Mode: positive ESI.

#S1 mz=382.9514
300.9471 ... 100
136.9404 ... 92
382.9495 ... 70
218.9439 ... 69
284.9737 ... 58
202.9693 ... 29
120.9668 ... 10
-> Likely inorganic or metal-containing ion. Estimated probability 0.80. It comes off at 22 s.

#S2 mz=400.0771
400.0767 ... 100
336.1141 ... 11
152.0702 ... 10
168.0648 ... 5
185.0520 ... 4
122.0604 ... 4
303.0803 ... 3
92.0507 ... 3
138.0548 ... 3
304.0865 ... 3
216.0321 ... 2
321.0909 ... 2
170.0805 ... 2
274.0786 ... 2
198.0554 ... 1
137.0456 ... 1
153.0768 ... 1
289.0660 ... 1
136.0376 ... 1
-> Ion formula C16H16F2N3O5S+; adduct and structure open. Class: Benzimidazoles. Estimated probability 1.00. It comes off at 26 s.
Peak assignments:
  400.0767: precursor
  321.0909: C15H14FN2O5+ (CH2FNS lost)
  274.0786: C14H10F2N3O+ (C2H6O4S lost)
  152.0702: C8H10NO2+
  138.0548: C7H8NO2+
  137.0456: C4H9O5+
  122.0604: C7H8NO+
  92.0507: C3H7FNO+

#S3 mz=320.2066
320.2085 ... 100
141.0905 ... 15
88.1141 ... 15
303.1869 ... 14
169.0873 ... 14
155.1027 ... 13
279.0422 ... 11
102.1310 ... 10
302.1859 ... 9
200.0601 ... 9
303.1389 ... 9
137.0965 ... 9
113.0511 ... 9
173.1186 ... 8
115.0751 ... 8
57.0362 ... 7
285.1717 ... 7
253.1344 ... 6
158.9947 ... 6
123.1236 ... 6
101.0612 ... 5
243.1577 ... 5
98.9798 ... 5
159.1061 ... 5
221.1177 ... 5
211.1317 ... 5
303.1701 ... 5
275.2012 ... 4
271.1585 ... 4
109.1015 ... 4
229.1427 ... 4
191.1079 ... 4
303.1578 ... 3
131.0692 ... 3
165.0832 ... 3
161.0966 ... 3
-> Precursor loses H2O + NH3 to 285.1717. Low-mass fragments fit 173.1186 C9H17O3+, 109.1015 C8H13+. It comes off at 30 s.

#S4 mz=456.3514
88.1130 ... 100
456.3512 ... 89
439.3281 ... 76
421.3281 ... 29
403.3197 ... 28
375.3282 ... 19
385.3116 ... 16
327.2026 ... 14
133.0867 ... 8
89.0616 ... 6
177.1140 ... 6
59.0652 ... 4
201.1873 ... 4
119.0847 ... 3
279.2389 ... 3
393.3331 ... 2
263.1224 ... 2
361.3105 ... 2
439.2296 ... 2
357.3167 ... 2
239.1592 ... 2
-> Precursor loses NH3 to 439.3281. Low-mass fragments fit 133.0867 C6H13O3+, 88.1130 C5H14N+. It comes off at 46 s.

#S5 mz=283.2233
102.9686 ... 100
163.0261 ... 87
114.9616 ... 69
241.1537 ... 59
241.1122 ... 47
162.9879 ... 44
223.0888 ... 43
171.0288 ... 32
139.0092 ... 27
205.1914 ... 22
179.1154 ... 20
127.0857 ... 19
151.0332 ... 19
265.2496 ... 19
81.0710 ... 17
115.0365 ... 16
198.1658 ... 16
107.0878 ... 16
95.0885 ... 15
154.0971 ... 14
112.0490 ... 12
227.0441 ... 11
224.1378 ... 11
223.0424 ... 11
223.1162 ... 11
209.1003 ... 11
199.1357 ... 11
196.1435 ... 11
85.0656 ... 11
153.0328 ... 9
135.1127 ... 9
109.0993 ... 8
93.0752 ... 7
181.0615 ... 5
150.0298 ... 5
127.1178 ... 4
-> Low-mass fragments fit 154.0971 C7H12N3O+, 135.1127 C5H15N2O2+, 81.0710 C6H9+. It comes off at 68 s.

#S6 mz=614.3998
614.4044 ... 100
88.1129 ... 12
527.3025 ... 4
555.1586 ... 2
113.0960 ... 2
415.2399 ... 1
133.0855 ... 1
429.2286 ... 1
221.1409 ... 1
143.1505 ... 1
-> Ranked ion formulas (unconfirmed): C29H61NO10P+ (score 0.17, explains 83%). Low-mass fragments fit 88.1129 C5H14N+. It comes off at 77 s.

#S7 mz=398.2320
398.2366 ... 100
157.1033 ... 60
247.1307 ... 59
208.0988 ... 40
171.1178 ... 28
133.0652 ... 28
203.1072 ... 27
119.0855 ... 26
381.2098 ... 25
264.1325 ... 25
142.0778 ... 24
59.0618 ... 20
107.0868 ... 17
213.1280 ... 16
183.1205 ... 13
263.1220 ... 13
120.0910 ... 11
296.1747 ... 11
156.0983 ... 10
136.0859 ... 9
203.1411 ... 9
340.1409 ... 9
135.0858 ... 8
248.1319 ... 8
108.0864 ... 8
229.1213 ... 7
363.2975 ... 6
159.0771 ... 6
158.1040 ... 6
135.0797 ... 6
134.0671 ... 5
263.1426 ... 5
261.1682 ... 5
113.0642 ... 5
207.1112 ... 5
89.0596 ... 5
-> Low-mass fragments fit 171.1178 C13H15+, 119.0855 C9H11+, 107.0868 C8H11+, 89.0596 C4H9O2+. It comes off at 86 s.

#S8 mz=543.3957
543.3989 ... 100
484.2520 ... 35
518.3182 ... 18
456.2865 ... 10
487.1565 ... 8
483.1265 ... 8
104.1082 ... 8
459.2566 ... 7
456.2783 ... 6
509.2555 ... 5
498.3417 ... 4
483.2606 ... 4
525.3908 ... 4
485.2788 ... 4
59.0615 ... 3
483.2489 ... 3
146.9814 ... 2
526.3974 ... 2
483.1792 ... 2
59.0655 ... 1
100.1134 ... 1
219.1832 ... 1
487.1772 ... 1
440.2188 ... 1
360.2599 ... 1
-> Precursor loses C2H7N to 498.3417. Low-mass fragments fit 104.1082 C5H14NO+, 59.0615 C2H7N2+. Commonly read as 104.1082 (choline), though other structures fit. It comes off at 90 s.

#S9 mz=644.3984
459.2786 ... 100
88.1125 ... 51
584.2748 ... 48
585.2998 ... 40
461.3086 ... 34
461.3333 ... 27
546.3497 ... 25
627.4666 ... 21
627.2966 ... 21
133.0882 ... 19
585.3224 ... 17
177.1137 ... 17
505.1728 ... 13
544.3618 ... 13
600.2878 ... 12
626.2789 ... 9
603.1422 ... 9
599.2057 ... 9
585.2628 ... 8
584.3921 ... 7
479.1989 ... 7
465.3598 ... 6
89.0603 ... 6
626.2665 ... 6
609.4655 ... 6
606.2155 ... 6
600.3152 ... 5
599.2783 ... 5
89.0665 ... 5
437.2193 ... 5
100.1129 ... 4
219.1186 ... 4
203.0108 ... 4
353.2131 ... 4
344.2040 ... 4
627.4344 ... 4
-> Low-mass fragments fit 89.0603 C4H9O2+, 88.1125 C5H14N+. It comes off at 105 s.

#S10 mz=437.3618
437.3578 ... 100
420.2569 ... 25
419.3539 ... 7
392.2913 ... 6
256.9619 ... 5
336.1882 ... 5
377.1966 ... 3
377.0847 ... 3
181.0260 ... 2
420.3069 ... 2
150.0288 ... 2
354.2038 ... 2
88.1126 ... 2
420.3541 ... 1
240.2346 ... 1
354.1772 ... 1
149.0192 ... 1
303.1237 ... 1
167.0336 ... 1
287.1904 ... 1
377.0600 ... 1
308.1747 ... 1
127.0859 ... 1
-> Precursor loses H2O to 419.3539. Low-mass fragments fit 88.1126 C5H14N+. It comes off at 165 s.

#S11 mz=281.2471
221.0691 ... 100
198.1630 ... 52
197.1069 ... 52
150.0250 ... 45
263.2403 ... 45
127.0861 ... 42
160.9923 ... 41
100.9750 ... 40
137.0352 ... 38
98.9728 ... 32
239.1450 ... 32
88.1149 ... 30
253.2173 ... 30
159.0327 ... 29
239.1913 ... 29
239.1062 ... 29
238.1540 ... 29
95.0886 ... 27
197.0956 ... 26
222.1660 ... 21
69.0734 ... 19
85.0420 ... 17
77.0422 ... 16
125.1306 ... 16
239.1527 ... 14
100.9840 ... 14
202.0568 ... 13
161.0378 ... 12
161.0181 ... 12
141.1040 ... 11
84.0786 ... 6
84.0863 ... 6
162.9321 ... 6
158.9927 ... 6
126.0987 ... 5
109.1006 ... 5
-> Best ion formula, uncertain: C18H33O2+. It comes off at 181 s.

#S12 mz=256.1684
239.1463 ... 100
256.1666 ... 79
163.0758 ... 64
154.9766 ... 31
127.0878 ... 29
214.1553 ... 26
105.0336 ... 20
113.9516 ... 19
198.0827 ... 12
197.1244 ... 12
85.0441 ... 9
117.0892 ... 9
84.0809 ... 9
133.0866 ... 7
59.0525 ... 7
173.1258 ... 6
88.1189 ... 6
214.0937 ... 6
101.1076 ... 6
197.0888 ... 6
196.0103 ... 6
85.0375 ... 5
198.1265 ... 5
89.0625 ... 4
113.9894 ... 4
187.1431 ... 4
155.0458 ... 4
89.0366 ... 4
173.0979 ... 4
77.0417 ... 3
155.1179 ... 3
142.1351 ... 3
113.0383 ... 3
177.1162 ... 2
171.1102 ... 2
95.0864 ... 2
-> Low-mass fragments fit 127.0878 C6H11N2O+, 84.0809 C5H10N+. It comes off at 238 s.

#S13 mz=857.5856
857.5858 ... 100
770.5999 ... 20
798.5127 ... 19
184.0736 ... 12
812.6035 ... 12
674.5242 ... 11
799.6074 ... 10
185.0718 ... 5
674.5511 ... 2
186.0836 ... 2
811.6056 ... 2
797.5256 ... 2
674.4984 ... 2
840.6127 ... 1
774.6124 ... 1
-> Likely the lipid PC 40:6 (C48H84NO8P, [M+Na]+). The selected precursor is its M+1 isotope peak. Estimated probability 0.73. It comes off at 405 s.

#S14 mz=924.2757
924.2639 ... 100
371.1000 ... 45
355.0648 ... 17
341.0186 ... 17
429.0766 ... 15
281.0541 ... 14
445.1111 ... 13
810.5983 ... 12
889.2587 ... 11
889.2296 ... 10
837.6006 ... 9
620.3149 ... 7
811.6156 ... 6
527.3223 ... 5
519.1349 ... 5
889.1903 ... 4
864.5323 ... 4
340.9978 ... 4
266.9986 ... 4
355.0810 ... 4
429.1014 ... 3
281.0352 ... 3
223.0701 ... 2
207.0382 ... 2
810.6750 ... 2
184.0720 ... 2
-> Likely siloxane background ion. This scan alone may not settle the call. Estimated probability 0.92. It comes off at 405 s.

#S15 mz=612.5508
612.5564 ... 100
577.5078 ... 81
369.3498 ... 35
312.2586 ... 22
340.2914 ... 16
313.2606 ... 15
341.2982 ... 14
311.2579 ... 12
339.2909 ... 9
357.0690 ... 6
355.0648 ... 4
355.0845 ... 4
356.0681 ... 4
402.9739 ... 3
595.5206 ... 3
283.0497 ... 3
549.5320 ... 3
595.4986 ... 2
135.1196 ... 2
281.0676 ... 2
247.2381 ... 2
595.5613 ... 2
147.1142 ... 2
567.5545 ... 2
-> Ion formula C37H74NO5+; adduct and structure open. It comes off at 447 s.

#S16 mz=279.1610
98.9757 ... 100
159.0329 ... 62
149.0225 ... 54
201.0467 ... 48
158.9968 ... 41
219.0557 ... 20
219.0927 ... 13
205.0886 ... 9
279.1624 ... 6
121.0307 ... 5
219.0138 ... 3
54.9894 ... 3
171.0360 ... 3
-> Likely calcium adduct ion: CaC10H27N2O4+. Estimated probability 0.73. It comes off at 467 s.

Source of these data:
Organism or sample type: Homo sapiens
Clinical group: scleroderma, low risk of PAH
Method: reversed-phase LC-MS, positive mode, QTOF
Material: plasma
Treatment: peak exercise
Study: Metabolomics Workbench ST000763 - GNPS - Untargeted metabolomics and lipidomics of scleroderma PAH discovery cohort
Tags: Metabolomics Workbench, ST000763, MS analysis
